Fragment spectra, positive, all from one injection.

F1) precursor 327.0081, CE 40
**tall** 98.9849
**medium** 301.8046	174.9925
Best ion formula, uncertain: C9H19Cl3O4P+. Observed at 12.3 min.

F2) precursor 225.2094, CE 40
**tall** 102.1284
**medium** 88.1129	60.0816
Fragments with one fitting formula: 102.1284 C6H16N+, 88.1129 C5H14N+, 60.0816 C3H10N+. Observed at 12.3 min.

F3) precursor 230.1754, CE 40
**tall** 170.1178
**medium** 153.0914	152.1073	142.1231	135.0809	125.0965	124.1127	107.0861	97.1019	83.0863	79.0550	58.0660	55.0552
C12H24NO3+; most likely C12H23NO3 as [M+H]+. No structure assigned. Likely class: Fatty Acyls. Observed at 12.3 min.
Fragment ions: m/z 55.0552 C4H7+; m/z 58.0660 C3H8N+; m/z 79.0550 C6H7+; m/z 83.0863 C6H11+; m/z 97.1019 C7H13+; m/z 107.0861 C8H11+; m/z 124.1127 C8H14N+; m/z 125.0965 C8H13O+; m/z 135.0809 C9H11O+ loss of C3H13NO2; m/z 142.1231 C8H16NO+ loss of C4H8O2; m/z 152.1073 C9H14NO+ loss of C3H10O2; m/z 153.0914 C9H13O2+ loss of C3H11NO; m/z 170.1178 C9H16NO2+ loss of C3H8O

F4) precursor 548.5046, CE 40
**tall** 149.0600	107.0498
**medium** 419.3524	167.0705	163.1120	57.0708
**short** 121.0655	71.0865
Likely Irganox 1076, CCCCCCCCCCCCCCCCCCOC(=O)CCc1cc(C(C)(C)C)c(O)c(C(C)(C)C)c1 or a close isomer (C35H62O3, [M+NH4]+). Observed at 12.3 min.
Fragment ions: m/z 57.0708 C4H9+; m/z 71.0865 C5H11+; m/z 107.0498 C7H7O+; m/z 121.0655 C8H9O+; m/z 149.0600 C9H9O2+; m/z 163.1120 C11H15O+; m/z 167.0705 C9H11O3+
Chance of each structure for C35H62O3 [M+NH4]+: Irganox 1076, CCCCCCCCCCCCCCCCCCOC(=O)CCc1cc(C(C)(C)C)c(O)c(C(C)(C)C)c1 (0.82); something else (0.18)

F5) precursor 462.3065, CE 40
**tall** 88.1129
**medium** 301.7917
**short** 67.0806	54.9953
Fragments with one fitting formula: 88.1129 C5H14N+. Formula candidates: C23H44NO8+ 0.30. Observed at 12.3 min.

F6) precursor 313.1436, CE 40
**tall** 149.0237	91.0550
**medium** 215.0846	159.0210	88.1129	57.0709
Likely Benzyl butyl phthalate, CCCCOC(=O)c1ccccc1C(=O)OCc1ccccc1 or a close isomer (C19H20O4, [M+H]+). Likely class: Benzene and substituted derivatives. Observed at 12.3 min.
Fragment ions: m/z 57.0709 C4H9+; m/z 91.0550 C7H7+; m/z 149.0237 C8H5O3+
Chance of each structure for C19H20O4 [M+H]+: Benzyl butyl phthalate, CCCCOC(=O)c1ccccc1C(=O)OCc1ccccc1 (0.81); something else (0.19)

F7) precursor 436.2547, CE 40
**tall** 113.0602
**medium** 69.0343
[M+NH4]+ of C20H34O9; best candidate, uncertain: C=C(C)C(=O)OCCOCCOCCOCCOCCOCCOC(=O)C(=C)C. Likely class: Carboxylic acids and derivatives. Observed at 12.4 min.
Fragment ions: m/z 69.0343 C4H5O+; m/z 113.0602 C6H9O2+
Chance of each structure for C20H34O9 [M+NH4]+: C=C(C)C(=O)OCCOCCOCCOCCOCCOCCOC(=O)C(=C)C (0.68); something else (0.32)

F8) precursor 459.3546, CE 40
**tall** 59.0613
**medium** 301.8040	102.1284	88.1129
Fragments with one fitting formula: 102.1284 C6H16N+, 88.1129 C5H14N+. Observed at 12.4 min.

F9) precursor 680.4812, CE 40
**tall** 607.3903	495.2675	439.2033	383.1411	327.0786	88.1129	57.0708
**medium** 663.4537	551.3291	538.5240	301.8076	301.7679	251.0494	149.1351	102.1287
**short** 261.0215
Composition C42H67NO4P+; not identified further. Another ion of the same compound would help confirm this. Observed at 12.4 min.

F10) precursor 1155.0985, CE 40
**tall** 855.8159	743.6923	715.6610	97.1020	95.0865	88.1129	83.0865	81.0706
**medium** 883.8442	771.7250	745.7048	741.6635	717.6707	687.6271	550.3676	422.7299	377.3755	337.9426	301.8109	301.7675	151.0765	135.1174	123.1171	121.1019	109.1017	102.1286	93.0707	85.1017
Composition C75H144NO6+; not identified further. Observed at 12.4 min.

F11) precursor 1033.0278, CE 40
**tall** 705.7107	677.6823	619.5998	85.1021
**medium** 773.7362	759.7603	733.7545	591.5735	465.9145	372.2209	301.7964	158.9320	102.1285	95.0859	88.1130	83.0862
Fragments with one fitting formula: 102.1285 C6H16N+, 95.0859 C7H11+, 88.1130 C5H14N+, 85.1021 C6H13+, 83.0862 C6H11+. Observed at 12.4 min.

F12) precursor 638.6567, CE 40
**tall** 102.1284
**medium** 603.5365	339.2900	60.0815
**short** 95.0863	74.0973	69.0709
Fragments with one fitting formula: 102.1284 C6H16N+, 60.0815 C3H10N+. Formula candidates: C40H84N3O2+ 0.37. Observed at 12.4 min.

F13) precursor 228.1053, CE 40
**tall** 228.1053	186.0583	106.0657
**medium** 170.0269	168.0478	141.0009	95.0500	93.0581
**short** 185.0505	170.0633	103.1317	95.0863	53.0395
Likely metal adduct ion. Observed at 12.4 min.

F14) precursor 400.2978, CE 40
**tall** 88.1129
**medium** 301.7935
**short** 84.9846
Fragments with one fitting formula: 88.1129 C5H14N+. Formula candidates: C22H43NO3P+ 0.20. Observed at 12.4 min.

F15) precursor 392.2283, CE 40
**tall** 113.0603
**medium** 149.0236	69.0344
[M+NH4]+ of C18H30O8; best candidate, uncertain: C=C(C)C(=O)OCCOCCOCCOCCOCCOC(=O)C(=C)C. Observed at 12.4 min.
Fragment ions: m/z 69.0344 C4H5O+; m/z 113.0603 C6H9O2+; m/z 149.0236 C8H5O3+
Chance of each structure for C18H30O8 [M+NH4]+: C=C(C)C(=O)OCCOCCOCCOCCOCCOC(=O)C(=C)C (0.68); something else (0.32)

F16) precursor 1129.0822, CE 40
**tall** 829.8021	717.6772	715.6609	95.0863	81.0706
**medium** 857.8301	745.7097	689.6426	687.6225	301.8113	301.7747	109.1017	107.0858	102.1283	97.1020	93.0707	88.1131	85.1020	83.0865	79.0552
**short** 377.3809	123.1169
Best ion formula, uncertain: C73H142NO6+. This scan alone may not settle the call. Observed at 12.4 min.

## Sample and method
Sample origin: Homo sapiens; Rickettsia parkeri
MS platform: Thermo Q Exactive HF hybrid Orbitrap
Study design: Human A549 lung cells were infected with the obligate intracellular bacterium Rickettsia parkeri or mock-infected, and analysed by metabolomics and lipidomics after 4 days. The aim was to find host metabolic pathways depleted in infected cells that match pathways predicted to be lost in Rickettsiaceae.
Treatment: Rickettsia parkeri infection
Material: A549 cells
Time: 4 days
Strain: A549
Project: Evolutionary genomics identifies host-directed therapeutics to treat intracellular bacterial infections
